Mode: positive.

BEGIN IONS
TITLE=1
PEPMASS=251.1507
93.0456 7 C5H5N2+
98.0595 6 C5H8NO+
110.0699 39 C5H8N3+
110.9784 6
111.0371 7
122.0691 9 C6H8N3+
122.0955 11 C8H12N+
127.0950 8
132.9686 6
147.0800 7 C10H11O+
149.0156 6
161.0252 7
167.1169 30 C9H15N2O+ (C3H4N2O lost)
169.0218 10
171.0760 7
171.1111 9 C8H15N2O2+ (C4H4N2 lost)
172.0757 6 C11H10NO+ (CH9N3O lost)
174.9909 7
175.0462 8
178.1314 18 C10H16N3+ (C2H3NO2 lost)
190.0471 9
191.1434 7
194.1304 9
195.0371 7
195.1120 70 C10H15N2O2+ (C2H4N2 lost)
196.0927 6
198.0308 6
205.0116 7
206.1616 6
212.1394 7 C10H18N3O2+ (C2HN lost)
223.1506 10
231.0813 7
231.1206 7
237.1310 12
245.0234 8
251.1487 100 C12H19N4O2+ precursor
END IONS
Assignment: Ion C12H19N4O2+, likely [M+H]+ of C12H18N4O2; structure open. Class: Carboxylic acids and derivatives. A better scan would help confirm this. Confidence 0.80. Retention 0.5 min.
Structure candidates for C12H18N4O2 [M+H]+, most likely first: Cyclo(histidyl-leucyl), CC(C)CC1NC(=O)C(Cc2cnc[nH]2)NC1=O 30% | other 70%

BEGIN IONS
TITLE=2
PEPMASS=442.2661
112.9896 6
129.0982 6
132.9893 7 C2HN2O5+
133.0581 13
151.0869 9 C8H11N2O+
156.0936 7
159.0778 7 C6H11N2O3+
171.0772 9 C7H11N2O3+
185.1642 11 C10H21N2O+
189.0798 6
191.0471 6
213.0880 7
213.1609 10
223.9698 9
229.0376 6
230.1135 100 C9H16N3O4+
231.1139 11
238.0335 7
252.1239 6 C13H18NO4+
258.0998 6
268.1326 6 C17H18NO2+
323.0591 7
330.1443 7
334.1195 7
343.6558 8
347.1325 8
363.1574 6
383.1894 8 C17H27N4O6+ (C3H9N lost)
396.0899 8
411.1790 8
419.1186 7
432.6924 7
433.3260 6
439.2580 7
440.1169 15
442.2663 12 C20H36N5O6+ precursor
END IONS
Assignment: Ion C20H36N5O6+, likely [M+H]+ of C20H35N5O6; structure open. A better scan would help confirm this. Confidence 0.81. Retention 0.9 min.
Structure candidates for C20H35N5O6 [M+H]+, most likely first: CCC(C)C(N)C(=O)NC(C(=O)N1CCCC1C(=O)NC(CC(N)=O)C(=O)O)C(C)C (in silico) 8% | CC(C)CC(N)C(=O)NC(C(=O)N1CCCC1C(=O)NC(CC(N)=O)C(=O)O)C(C)C (in silico) 6% | other 86%

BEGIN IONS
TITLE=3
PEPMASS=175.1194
106.9938 1
109.9536 1
110.0079 1
112.0876 3 C5H10N3+ (CH5NO2 lost)
112.9623 1
112.9941 1
114.1020 1 C5H12N3+ (CH3NO2 lost)
115.0866 2 C5H11N2O+ (CH4N2O lost)
116.0331 1
116.0702 14 C5H10NO2+ (CH5N3 lost)
117.0714 1
120.9658 1
120.9811 1
122.0209 1
128.0643 1
130.0975 13 C5H12N3O+ (CH3NO lost)
131.0026 3
131.1018 3
131.9717 1
132.0045 1
133.0070 1
135.1094 1
140.0816 1 C6H10N3O+ (H2O + NH3 lost)
141.0632 2
144.0143 1
146.9934 1
149.0054 1
150.9674 1
156.0417 1
157.1122 3
158.0919 16 C6H12N3O2+ (NH3 lost)
158.1209 1
159.1051 2
167.0151 1
173.0747 2
175.1189 100 C6H15N4O2+ precursor
END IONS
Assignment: [M+H]+ of C6H14N4O2; best candidate, uncertain: Arginine, NC(N)=NCCCC(N)C(=O)O. Class: Carboxylic acids and derivatives. Confidence 0.57. Retention 0.2 min.
Structure candidates for C6H14N4O2 [M+H]+, most likely first: Arginine, NC(N)=NCCCC(N)C(=O)O 57% | 3-amino-5-(diaminomethylideneamino)pentanoic acid, N=C(N)NCCC(N)CC(=O)O 5% | 5-(diaminomethylideneamino)-2-hydroxypentanamide, N=C(N)NCCCC(O)C(N)=O (in silico) 3% | other 35%

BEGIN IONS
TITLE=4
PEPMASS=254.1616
98.0591 8 C5H8NO+
110.0733 2
111.0706 2
112.0846 1
115.0894 2
120.0793 1
122.0936 3 C3H12N3O2+
125.0710 9 C6H9N2O+
127.0487 3
130.9999 2
146.0392 1
150.0832 1
153.0645 2
154.0715 2 C5H8N5O+
155.0826 4 C7H11N2O2+ (C4H9N3 lost)
156.9801 2
166.1287 2
167.1168 17 C9H15N2O+ (C2H5N3O lost)
169.1293 3
171.1032 2
183.9107 2
188.0250 2
193.0992 3
193.1185 1
194.1272 10 C10H16N3O+ (CH4N2O lost)
195.1125 47 C10H15N2O2+ (CH5N3 lost)
196.1185 5
197.0350 2
197.1204 2
210.9959 2
217.0283 1
220.1063 2
229.0276 1
237.1359 3 C11H17N4O2+ (NH3 lost)
238.1337 2
254.1603 100 C11H20N5O2+ precursor
END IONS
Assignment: Tentatively Verpacamide A, NC(N)=NCCCC1NC(=O)C2CCCN2C1=O or a related isomer (C11H19N5O2, [M+H]+). Class: Carboxylic acids and derivatives. A better scan would help confirm this. Confidence 0.59. Retention 0.5 min.
Structure candidates for C11H19N5O2 [M+H]+, most likely first: Verpacamide A, NC(N)=NCCCC1NC(=O)C2CCCN2C1=O 59% | other 41%

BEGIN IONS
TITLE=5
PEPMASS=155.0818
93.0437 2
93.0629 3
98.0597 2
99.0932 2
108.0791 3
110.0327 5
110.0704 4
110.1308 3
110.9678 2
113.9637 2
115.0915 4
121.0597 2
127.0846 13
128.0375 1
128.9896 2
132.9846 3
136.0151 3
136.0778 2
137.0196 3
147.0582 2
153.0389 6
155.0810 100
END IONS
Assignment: Ion formula probably C7H11N2O2+. Retention 0.4 min.

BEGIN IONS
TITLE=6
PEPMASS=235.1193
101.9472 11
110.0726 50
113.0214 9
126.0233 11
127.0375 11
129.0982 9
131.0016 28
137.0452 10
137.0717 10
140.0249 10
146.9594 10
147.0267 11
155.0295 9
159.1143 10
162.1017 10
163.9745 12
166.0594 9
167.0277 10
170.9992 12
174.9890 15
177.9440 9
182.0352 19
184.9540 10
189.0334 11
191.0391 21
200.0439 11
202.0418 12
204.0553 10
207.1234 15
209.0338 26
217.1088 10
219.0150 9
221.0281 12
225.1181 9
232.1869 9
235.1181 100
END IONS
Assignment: [M+H]+ of C11H14N4O2; best candidate, uncertain: Cyclo(his-pro), O=C1C(Cc2cnc[nH]2)N=C(O)C2CCCN12. Retention 0.3 min.

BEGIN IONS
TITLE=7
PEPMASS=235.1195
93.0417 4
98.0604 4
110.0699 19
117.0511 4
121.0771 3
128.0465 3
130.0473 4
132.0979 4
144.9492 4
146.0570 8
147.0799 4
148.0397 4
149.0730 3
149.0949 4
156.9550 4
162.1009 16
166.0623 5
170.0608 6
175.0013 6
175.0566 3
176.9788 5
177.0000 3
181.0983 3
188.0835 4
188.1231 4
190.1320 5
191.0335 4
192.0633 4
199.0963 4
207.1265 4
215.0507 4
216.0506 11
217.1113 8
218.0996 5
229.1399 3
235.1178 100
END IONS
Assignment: [M+H]+ of C11H14N4O2; best candidate, uncertain: Cyclo(his-pro), O=C1C(Cc2cnc[nH]2)N=C(O)C2CCCN12. Retention 0.4 min.

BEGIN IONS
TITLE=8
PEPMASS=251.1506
97.0756 8 C5H9N2+
98.0616 8 C5H8NO+
104.0558 8
110.0710 38 C5H8N3+
111.0538 8 C5H7N2O+
115.9557 7
122.0911 8 C3H12N3O2+
125.0695 15 C6H9N2O+
136.0592 8
142.0954 7 C6H12N3O+
145.9622 8
155.0793 27 C7H11N2O2+ (C5H8N2 lost)
163.1257 7
167.1177 30 C9H15N2O+ (C3H4N2O lost)
173.1293 8 C8H17N2O2+ (C4H2N2 lost)
176.0720 9 C10H10NO2+ (C2H9N3 lost)
178.1351 16
185.1082 8
193.0936 7
194.1271 25 C10H16N3O+ (C2H3NO lost)
195.0816 9
195.1117 81 C10H15N2O2+ (C2H4N2 lost)
197.1160 7
200.1452 8
209.1095 7
216.1350 8
223.1560 7 C11H19N4O+ (CO lost)
224.1486 7
233.1886 7
234.1235 18 C12H16N3O2+ (NH3 lost)
237.1319 11 C11H17N4O2+ (CH2 lost)
243.1485 10
245.0577 7
246.1649 8
249.1267 8
251.1493 100 C12H19N4O2+ precursor
END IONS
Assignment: The ion is C12H19N4O2+. Class: Carboxylic acids and derivatives. A better scan would help confirm this. Confidence 0.94. Retention 0.5 min.

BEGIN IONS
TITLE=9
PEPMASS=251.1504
93.0456 10 C5H5N2+
98.0599 20 C5H8NO+
99.0602 10
110.0704 52 C5H8N3+
110.9763 9
111.0748 10
125.0697 14 C6H9N2O+
127.0514 10 C5H7N2O2+
133.0306 8
134.0609 8 C8H8NO+
136.0610 13
137.0686 9
145.0188 10
155.0830 25 C7H11N2O2+ (C5H8N2 lost)
156.9851 11
159.0189 10
163.0953 8
166.0645 9
166.1362 9
167.1185 50 C9H15N2O+ (C3H4N2O lost)
174.1022 9 C10H12N3+ (C2H7NO2 lost)
175.0409 10
178.1325 11 C10H16N3+ (C2H3NO2 lost)
179.1353 11
183.0082 9
190.1294 9
195.1117 81 C10H15N2O2+ (C2H4N2 lost)
208.1179 10
208.1380 10
220.1099 10 C11H14N3O2+ (CH5N lost)
223.1580 9
229.0128 22
233.0307 9
237.1361 11 C11H17N4O2+ (CH2 lost)
249.0344 11
251.1494 100 C12H19N4O2+ precursor
END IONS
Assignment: Ion C12H19N4O2+, likely [M+H]+ of C12H18N4O2; structure open. Class: Carboxylic acids and derivatives. A better scan would help confirm this. Confidence 0.76. Retention 0.5 min.
Structure candidates for C12H18N4O2 [M+H]+, most likely first: Cyclo(histidyl-leucyl), CC(C)CC1NC(=O)C(Cc2cnc[nH]2)NC1=O 30% | other 70%

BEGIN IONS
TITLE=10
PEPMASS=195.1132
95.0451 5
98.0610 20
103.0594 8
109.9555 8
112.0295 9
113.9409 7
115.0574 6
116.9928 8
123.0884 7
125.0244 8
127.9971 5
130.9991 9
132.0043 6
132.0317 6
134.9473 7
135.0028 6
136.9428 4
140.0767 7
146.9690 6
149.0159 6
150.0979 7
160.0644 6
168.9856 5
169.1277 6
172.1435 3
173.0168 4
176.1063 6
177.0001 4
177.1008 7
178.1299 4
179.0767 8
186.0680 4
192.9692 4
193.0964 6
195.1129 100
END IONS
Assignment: Ion formula probably C10H15N2O2+. A better scan would help confirm this. Retention 1.0 min.

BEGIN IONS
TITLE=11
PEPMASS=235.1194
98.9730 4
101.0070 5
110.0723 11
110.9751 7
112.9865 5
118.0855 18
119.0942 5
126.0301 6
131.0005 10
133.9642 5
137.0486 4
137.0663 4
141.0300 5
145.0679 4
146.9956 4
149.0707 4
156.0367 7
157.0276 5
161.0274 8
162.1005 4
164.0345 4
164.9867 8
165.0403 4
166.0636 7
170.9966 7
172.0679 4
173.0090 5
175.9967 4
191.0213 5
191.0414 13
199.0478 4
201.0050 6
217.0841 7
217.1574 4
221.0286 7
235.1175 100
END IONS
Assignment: The ion is C11H15N4O2+. A better scan would help confirm this. Retention 0.3 min.

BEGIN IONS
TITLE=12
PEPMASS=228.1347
96.0781 8
99.0563 7 C4H7N2O+
113.1077 22 C6H13N2+
114.1072 6
120.0458 9 C7H6NO+
124.0760 6 C7H10NO+
128.9529 7
131.0023 7
136.9288 6
137.0193 6
138.0700 7
140.0390 6
141.0630 7
141.1024 36 C7H13N2O+ (C3H5NO2 lost)
145.9289 11
147.9381 6
155.1205 6
157.9716 8
159.9689 7
161.8699 6
161.9485 6
163.9341 7
169.0955 34 C8H13N2O2+ (C2H5NO lost)
170.1024 7
176.0271 6
183.0776 6 C8H11N2O3+ (C2H7N lost)
184.0618 8
185.0974 10
187.9786 6
193.1462 7
200.0636 7
211.1069 100 C10H15N2O3+ (NH3 lost)
212.0292 8
212.1124 11
213.0854 8
228.1361 10 C10H18N3O3+ precursor
END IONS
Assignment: Ion formula probably C10H18N3O3+. Confidence 0.58. Retention 0.8 min.
Structure candidates for C10H17N3O3 [M+H]+, most likely first: CC(C)CC1NC(=O)C(CC(N)=O)NC1=O 14% | Cordycedipeptide A, CCC(C)C1NC(=O)C(CC(N)=O)NC1=O 8% | other 78%

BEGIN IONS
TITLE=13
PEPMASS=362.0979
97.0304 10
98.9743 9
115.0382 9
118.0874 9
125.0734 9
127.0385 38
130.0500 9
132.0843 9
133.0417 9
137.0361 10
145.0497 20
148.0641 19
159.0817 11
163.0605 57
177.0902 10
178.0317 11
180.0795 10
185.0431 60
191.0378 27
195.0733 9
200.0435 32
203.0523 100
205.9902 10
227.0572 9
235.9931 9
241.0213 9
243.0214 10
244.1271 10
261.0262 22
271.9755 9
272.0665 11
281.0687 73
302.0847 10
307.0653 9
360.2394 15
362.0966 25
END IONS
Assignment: Precursor loses C6H10O5 to 200.0435. Fragments with one fitting formula: 118.0874 C5H12NO2+. Formula: undetermined. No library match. Retention 0.3 min.

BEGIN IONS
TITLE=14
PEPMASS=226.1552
109.1035 7
112.0745 8 C6H10NO+
113.9605 4
116.9693 7
125.0709 27 C6H9N2O+
126.0657 4
127.0889 5
133.0420 5
133.1040 6
136.1125 7 C9H14N+ (C2H6N2O2 lost)
139.0843 6
143.0768 5
153.0663 7 C7H9N2O2+ (C4H11N lost)
154.0731 21
155.0739 9
156.0413 5
156.0752 8 C6H10N3O2+ (C5H10 lost)
156.9825 6
163.1231 5 C10H15N2+ (CH5NO2 lost)
173.0454 6
174.9908 8
177.9597 6
180.0419 5
181.0947 6 C9H13N2O2+ (C2H7N lost)
181.1330 7 C10H17N2O+ (CH3NO lost)
183.1206 7
183.1529 5
184.1103 6
185.9783 7
196.0750 7
209.1281 100 C11H17N2O2+ (NH3 lost)
210.1271 19
211.1418 10
211.1693 5
224.0859 6
226.1548 75 C11H20N3O2+ precursor
END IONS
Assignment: Ion C11H20N3O2+, likely [M+H]+ of C11H19N3O2; structure open. Class: Carboxylic acids and derivatives. Confidence 0.82. Retention 0.4 min.
Structure candidates for C11H19N3O2 [M+H]+, most likely first: NCCCCC1NC(=O)C2CCCN2C1=O 39% | other 61%

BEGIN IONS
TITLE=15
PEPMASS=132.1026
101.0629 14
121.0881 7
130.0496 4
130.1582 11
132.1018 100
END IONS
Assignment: Ion formula probably C6H14NO2+. Retention 0.4 min.

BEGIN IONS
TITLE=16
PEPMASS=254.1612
112.0838 6
119.0621 6
120.0217 5
122.0984 6
123.1002 5
125.0699 19 C6H9N2O+
126.0716 5
132.9594 6
135.0235 5
136.0628 15
143.0944 7
151.0771 6
153.0650 6 C7H9N2O2+
155.0291 5
155.0758 5
161.0480 5
165.0478 6
166.1131 6
166.1311 5
167.1180 26 C9H15N2O+ (C2H5N3O lost)
167.1562 5
168.9803 5
174.0128 5
181.0046 5
192.0799 5
194.1283 20 C10H16N3O+ (CH4N2O lost)
195.1127 64 C10H15N2O2+ (CH5N3 lost)
196.1167 8
209.0144 5
212.1392 5 C10H18N3O2+ (CH2N2 lost)
216.0587 6
219.1030 5
220.0496 6
245.1665 5
252.1530 11
254.1590 100 C11H20N5O2+ precursor
END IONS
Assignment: Tentatively Verpacamide A, NC(N)=NCCCC1NC(=O)C2CCCN2C1=O or a related isomer (C11H19N5O2, [M+H]+). Class: Carboxylic acids and derivatives. A better scan would help confirm this. Confidence 0.51. Retention 0.4 min.
Structure candidates for C11H19N5O2 [M+H]+, most likely first: Verpacamide A, NC(N)=NCCCC1NC(=O)C2CCCN2C1=O 51% | other 49%

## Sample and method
Source: Streptococcus gordonii
Acquired on: maXis
Sample metadata: material: biofilm extract
Data set: LCMS data from oral isolates during in vitro metabolism of sugar and lactate
Accession: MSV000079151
